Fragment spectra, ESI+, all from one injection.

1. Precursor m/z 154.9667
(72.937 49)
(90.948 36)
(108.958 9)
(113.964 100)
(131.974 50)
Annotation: Likely inorganic or metal-containing ion. Retention time: 12.1 min.

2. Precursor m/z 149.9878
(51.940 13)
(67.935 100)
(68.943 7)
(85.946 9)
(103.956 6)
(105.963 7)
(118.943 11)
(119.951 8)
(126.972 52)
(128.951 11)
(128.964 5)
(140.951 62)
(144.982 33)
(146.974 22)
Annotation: Likely inorganic or metal-containing ion. Retention time: 12.1 min.

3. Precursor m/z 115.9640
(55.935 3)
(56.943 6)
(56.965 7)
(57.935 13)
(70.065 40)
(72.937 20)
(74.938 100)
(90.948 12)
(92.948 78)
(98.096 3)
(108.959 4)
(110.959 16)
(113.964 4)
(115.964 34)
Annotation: Likely inorganic or metal-containing ion. Retention time: 12.3 min.

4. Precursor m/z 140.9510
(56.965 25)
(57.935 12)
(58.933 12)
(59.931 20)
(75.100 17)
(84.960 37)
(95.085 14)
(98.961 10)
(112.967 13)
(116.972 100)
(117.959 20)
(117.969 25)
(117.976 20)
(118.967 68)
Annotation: Likely inorganic or metal-containing ion. Retention time: 12.1 min.

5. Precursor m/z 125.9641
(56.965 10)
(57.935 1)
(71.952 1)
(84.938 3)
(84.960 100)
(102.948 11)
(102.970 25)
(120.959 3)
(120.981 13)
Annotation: Likely inorganic or metal-containing ion. Retention time: 12.1 min.

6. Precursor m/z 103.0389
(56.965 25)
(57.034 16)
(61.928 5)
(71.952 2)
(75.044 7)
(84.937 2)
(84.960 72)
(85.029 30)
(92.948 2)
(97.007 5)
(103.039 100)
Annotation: Losses from the precursor: H2O to 85.029, CH2O2 to 57.034. Peaks explained: 85.029 C4H5O2+, 75.044 C3H7O2+, 57.034 C3H5O+. Ion C4H7O3+, likely [M+H]+ of C4H6O3; structure open. Retention time: 12.2 min.

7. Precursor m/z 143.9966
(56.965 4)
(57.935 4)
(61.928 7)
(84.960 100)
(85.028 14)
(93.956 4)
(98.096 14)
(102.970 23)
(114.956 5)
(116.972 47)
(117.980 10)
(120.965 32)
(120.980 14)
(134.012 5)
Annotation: Likely inorganic or metal-containing ion. Retention time: 12.1 min.

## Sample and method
Source given for the study: environmental samples
Instrument: Q Exactive
Preparation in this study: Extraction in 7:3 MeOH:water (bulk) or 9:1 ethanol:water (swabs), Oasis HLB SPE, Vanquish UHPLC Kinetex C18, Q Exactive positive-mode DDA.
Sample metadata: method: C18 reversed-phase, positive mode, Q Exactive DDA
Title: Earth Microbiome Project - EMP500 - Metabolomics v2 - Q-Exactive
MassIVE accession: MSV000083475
